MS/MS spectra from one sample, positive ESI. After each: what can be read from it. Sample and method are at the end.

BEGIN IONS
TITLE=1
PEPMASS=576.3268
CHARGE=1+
576.326 100 precursor
236.028 55
134.982 48 CH5NaO4P+
475.280 36 C22H45NaO7P+ (C4H7NO2 lost)
341.305 24 C21H41O3+
195.036 17
81.070 16 C6H9+
440.309 15
67.055 8 C5H7+
95.086 8 C7H11+
557.454 7
109.101 7 C8H13+
461.361 6
71.086 5 C5H11+
116.969 5
73.029 4 C3H5O2+
133.101 4 C10H13+
451.842 4
329.928 4
57.071 4 C4H9+
96.979 4
69.070 4 C5H9+
END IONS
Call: Tentative composition C26H52NNaO9P+. (p = 0.75). RT = 6.2 min

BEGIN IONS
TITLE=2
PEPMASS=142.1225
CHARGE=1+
84.081 100 C5H10N+ (C3H6O lost)
142.122 64 precursor
58.066 32 C3H8N+ (C5H8O lost)
100.113 10 C6H14N+ (C2H2O lost)
83.086 9 C6H11+ (C2H5NO lost)
71.061 6
72.045 6 C3H6NO+ (C5H10 lost)
60.045 5 C2H6NO+ (C6H10 lost)
92.021 3
82.066 2
END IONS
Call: Likely formula C8H15NO ([M+H]+, ion C8H16NO+). (p = 0.72). RT = 6.2 min

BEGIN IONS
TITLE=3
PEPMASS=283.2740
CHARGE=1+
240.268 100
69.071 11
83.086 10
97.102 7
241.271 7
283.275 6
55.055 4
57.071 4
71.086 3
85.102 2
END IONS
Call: Likely formula C17H34N2O ([M+H]+, ion C17H35N2O+). RT = 6.1 min

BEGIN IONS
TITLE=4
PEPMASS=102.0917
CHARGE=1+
59.050 100 C3H7O+ (C2H5N lost)
74.097 65 C4H12N+ (CO lost)
61.029 44
53.003 27
58.066 23 C3H8N+ (C2H4O lost)
60.045 20 C2H6NO+ (C3H6 lost)
102.092 15 precursor
72.081 9 C4H10N+ (CH2O lost)
84.089 7
60.053 7
60.081 5 C3H10N+ (C2H2O lost)
92.021 5
END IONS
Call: Tentative composition C5H12NO+. (p = 0.90). RT = 6.1 min

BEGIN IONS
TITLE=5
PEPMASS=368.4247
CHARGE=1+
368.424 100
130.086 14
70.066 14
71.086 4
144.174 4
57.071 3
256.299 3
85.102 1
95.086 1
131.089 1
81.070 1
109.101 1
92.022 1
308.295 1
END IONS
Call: Tentative composition C25H54N+. RT = 6.1 min

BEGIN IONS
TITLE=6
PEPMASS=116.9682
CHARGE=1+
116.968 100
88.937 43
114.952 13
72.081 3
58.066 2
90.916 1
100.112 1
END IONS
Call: Likely inorganic or metal-containing ion. (p = 0.80). RT = 6.1 min

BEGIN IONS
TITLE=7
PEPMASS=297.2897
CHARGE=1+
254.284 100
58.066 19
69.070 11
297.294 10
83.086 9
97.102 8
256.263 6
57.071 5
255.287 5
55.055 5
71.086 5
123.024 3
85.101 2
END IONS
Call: Tentative composition C18H37N2O+. RT = 6.2 min

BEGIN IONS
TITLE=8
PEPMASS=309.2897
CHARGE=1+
266.284 100
309.290 53 precursor
95.086 26 C7H11+
83.086 24 C6H11+
69.070 23 C5H9+
67.055 22 C5H7+
81.070 22 C6H9+
109.101 17 C8H13+
97.101 9 C7H13+
61.040 8
57.071 8 C4H9+
98.097 8 C6H12N+
267.285 8
123.116 6 C9H15+ (C10H22N2O lost)
90.977 6
163.039 6
71.086 5 C5H11+
138.914 4
234.043 4
122.982 4
END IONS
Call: Composition C19H37N2O+; not identified further. Likely class: Carboximidic acids and derivatives. (p = 0.95). RT = 6.2 min

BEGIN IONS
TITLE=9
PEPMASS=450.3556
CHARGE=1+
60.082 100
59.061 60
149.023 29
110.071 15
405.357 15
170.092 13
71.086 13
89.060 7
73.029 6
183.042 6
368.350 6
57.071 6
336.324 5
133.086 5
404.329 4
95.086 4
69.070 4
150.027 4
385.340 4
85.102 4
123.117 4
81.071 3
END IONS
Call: Small ions: 110.071 C5H8N3+, 89.060 C4H9O2+, 73.029 C3H5O2+, 71.086 C5H11+. RT = 6.2 min

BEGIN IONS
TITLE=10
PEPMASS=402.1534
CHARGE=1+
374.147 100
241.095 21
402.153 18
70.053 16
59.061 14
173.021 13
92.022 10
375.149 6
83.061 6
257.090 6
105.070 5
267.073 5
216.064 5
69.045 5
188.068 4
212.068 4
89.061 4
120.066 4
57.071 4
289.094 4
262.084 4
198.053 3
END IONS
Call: Small ions: 105.070 C8H9+, 83.061 C4H7N2+. RT = 6.2 min

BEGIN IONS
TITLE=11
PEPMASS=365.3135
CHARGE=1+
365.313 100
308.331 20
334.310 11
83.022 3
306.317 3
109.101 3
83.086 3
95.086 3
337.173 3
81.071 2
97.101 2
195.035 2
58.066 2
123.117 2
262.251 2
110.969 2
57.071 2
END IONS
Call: Small ions: 123.117 C9H15+, 109.101 C8H13+, 97.101 C7H13+, 95.086 C7H11+, 83.086 C6H11+. RT = 6.1 min

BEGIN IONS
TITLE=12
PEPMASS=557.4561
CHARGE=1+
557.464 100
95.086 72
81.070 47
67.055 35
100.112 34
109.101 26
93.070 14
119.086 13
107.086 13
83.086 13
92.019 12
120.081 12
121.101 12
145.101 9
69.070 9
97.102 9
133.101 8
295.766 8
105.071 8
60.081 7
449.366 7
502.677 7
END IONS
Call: Small ions: 133.101 C10H13+, 120.081 C8H10N+, 119.086 C9H11+, 109.101 C8H13+, 107.086 C8H11+, 105.071 C8H9+, 100.112 C6H14N+, 97.102 C7H13+, 95.086 C7H11+, 93.070 C7H9+, 83.086 C6H11+, 81.070 C6H9+, 69.070 C5H9+, 67.055 C5H7+, 60.081 C3H10N+. RT = 6.1 min

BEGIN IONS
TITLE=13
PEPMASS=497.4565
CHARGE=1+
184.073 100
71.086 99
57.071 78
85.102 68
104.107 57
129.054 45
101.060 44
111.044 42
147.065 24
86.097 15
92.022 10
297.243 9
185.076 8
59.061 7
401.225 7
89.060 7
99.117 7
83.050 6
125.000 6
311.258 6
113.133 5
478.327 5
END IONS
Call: Small ions: 129.054 C6H9O3+, 111.044 C6H7O2+, 104.107 C5H14NO+, 101.060 C5H9O2+, 99.117 C7H15+, 89.060 C4H9O2+, 86.097 C5H12N+, 85.102 C6H13+, 83.050 C5H7O+, 71.086 C5H11+. RT = 6.1 min

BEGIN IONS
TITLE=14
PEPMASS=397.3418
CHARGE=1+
128.071 100 C6H10NO2+
70.066 37 C4H8N+
397.342 28 precursor
86.097 19 C5H12N+
365.315 11
354.373 10
132.102 7 C6H14NO2+
84.081 6 C5H10N+
355.375 6
69.071 3
141.065 2
90.055 2
END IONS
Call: Likely formula C23H44N2O3 ([M+H]+, ion C23H45N2O3+). Likely class: Carboxylic acids and derivatives. (p = 0.70). RT = 6.1 min

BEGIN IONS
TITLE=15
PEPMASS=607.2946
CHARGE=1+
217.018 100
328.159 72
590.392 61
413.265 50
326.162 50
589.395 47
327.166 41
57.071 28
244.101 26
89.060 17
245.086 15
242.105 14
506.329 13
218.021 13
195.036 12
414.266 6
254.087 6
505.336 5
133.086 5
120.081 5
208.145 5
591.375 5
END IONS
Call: Small ions: 133.086 C6H13O3+, 89.060 C4H9O2+. RT = 6.1 min

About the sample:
Organism: Homo sapiens
Mass spectrometer: Q-Exactive MS
Study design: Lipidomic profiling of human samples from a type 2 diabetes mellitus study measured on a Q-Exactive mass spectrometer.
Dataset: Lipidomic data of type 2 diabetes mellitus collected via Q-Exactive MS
